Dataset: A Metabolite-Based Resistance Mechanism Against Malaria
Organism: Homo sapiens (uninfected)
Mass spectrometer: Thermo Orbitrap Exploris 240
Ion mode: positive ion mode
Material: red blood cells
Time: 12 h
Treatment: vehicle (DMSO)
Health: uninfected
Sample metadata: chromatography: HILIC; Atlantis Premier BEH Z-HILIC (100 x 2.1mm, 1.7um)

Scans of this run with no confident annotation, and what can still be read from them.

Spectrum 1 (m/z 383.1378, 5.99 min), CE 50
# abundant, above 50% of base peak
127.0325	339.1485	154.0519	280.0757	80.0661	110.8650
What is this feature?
Best ion formula, uncertain: C16H23N4O5S+. This scan alone may not settle the call.
Assigned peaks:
127.0325 C5H7N2S+
339.1485 C15H23N4O3S+

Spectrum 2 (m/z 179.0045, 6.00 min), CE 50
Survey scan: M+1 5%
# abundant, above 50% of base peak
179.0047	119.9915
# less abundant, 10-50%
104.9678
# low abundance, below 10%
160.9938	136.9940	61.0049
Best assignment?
Likely inorganic or metal-containing ion. This scan alone may not settle the call.

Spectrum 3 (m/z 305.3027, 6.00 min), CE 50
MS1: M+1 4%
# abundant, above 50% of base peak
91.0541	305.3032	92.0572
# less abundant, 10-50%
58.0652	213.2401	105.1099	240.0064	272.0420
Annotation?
The ion is C21H38N+. Likely class: Benzene and substituted derivatives. The selected precursor is its M+1 isotope peak.

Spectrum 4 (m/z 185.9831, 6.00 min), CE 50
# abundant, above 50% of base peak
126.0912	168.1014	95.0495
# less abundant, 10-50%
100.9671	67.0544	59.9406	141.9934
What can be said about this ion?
Likely inorganic or metal-containing ion. This scan alone may not settle the call. The spectrum may be mixed.

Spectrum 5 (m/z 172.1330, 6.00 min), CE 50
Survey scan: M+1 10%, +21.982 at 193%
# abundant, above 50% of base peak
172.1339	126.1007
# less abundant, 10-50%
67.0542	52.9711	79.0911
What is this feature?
Best ion formula, uncertain: C9H18NO2+.

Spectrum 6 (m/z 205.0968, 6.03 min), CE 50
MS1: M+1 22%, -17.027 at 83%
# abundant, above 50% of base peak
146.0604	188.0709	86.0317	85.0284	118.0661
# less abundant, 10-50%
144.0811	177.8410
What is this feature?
Likely Tryptophan, NC(Cc1c[nH]c2ccccc12)C(=O)O (C11H12N2O2, [M+H]+).
Chance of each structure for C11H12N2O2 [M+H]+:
Tryptophan, NC(Cc1c[nH]c2ccccc12)C(=O)O: 0.87
something else: 0.13
Assigned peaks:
85.0284 C4H5O2+
144.0811 C10H10N+
146.0604 C9H8NO+
188.0709 C11H10NO2+

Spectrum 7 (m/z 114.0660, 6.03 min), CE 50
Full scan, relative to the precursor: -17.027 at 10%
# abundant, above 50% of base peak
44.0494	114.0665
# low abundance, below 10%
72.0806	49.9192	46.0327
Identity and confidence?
C4H8N3O+; most likely C4H7N3O as [M+H]+. No structure assigned.
Chance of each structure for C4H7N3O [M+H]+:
Creatinine, CN1CC(=O)NC1=N: 0.35
something else: 0.65
Assigned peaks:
44.0494 C2H6N+
114.0665 C4H8N3O+ precursor

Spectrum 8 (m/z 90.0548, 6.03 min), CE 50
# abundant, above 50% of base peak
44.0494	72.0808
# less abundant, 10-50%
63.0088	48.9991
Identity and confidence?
C3H8NO2+; most likely C3H7NO2 as [M+H]+. No structure assigned.
Chance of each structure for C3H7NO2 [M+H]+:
beta-Alanine, NCCC(=O)O: 0.34
Sarcosine, CNCC(=O)O: 0.03
something else: 0.63
Assigned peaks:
44.0494 C2H6N+

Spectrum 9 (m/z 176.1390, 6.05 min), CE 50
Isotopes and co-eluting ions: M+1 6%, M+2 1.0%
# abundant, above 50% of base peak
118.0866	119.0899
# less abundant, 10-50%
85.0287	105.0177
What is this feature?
The ion is C7H18N3O2+. This scan alone may not settle the call.
Assigned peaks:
85.0287 C4H5O2+
118.0866 C5H12NO2+

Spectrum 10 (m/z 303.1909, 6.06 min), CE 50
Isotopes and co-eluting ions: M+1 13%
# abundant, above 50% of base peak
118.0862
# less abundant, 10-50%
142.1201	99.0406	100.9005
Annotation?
Best ion formula, uncertain: C14H27N2O5+.
Assigned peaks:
118.0862 C5H12NO2+

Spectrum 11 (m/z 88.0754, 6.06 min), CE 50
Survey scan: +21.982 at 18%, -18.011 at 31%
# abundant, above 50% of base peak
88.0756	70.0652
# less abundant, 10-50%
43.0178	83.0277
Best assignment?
C4H10NO+; most likely C4H9NO as [M+H]+. No structure assigned.
Chance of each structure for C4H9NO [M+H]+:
3-aminobut-3-en-2-ol, C=C(N)C(C)O: 0.14
2-(1-Aziridinyl)ethanol, OCCN1CC1: 0.06
(1-methylaziridin-2-yl)methanol, CN1CC1CO: 0.04
something else: 0.76
Assigned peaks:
43.0178 C2H3O+
70.0652 C4H8N+
88.0756 C4H10NO+ precursor

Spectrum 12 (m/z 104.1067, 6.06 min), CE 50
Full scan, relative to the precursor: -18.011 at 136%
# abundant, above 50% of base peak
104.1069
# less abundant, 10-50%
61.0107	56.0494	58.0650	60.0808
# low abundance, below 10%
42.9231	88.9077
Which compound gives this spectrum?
C5H14NO, seen as [M]+; assigned to Choline, C[N+](C)(C)CCO. Likely class: Organonitrogen compounds.
Chance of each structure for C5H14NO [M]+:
Choline, C[N+](C)(C)CCO: 0.93
something else: 0.07
Assigned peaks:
56.0494 C3H6N+
58.0650 C3H8N+ dimethyliminium
60.0808 C3H10N+ protonated trimethylamine
104.1069 C5H14NO+ precursor

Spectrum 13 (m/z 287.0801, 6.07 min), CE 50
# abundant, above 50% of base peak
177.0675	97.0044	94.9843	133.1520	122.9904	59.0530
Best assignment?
Best ion formula, uncertain: C9H21O6P2+. This scan alone may not settle the call. Some main peaks are unassigned, so the spectrum may be mixed.

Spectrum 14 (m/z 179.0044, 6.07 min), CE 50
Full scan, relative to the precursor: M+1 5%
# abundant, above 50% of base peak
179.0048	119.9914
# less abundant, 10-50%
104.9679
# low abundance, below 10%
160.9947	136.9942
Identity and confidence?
Likely inorganic or metal-containing ion. This scan alone may not settle the call.

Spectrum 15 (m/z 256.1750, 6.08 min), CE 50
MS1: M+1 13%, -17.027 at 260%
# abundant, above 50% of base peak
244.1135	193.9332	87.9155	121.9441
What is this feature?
The ion is C10H26NO6+. This ion alone may not settle the call. Some main peaks are unassigned, so the spectrum may be mixed.

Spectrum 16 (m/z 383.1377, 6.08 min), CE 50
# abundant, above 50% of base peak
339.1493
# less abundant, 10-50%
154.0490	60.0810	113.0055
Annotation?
Best ion formula, uncertain: C16H23N4O5S+. This scan alone may not settle the call.
Assigned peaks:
60.0810 C3H10N+
113.0055 C5H5OS+
154.0490 C7H8NO3+

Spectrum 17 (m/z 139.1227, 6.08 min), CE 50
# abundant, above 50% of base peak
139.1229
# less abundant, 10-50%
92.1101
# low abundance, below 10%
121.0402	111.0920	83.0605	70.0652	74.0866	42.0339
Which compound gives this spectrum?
The ion is C8H15N2+. This scan alone may not settle the call. The spectrum may be mixed.

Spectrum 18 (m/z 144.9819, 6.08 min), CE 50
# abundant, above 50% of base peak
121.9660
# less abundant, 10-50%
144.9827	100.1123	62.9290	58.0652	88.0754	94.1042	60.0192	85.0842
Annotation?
Likely inorganic or metal-containing ion. This scan alone may not settle the call. The spectrum may be mixed.

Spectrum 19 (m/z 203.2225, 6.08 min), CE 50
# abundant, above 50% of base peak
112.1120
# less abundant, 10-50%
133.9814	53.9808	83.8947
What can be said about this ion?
Best ion formula, uncertain: C10H27N4+. Some main peaks are unassigned, so the spectrum may be mixed.
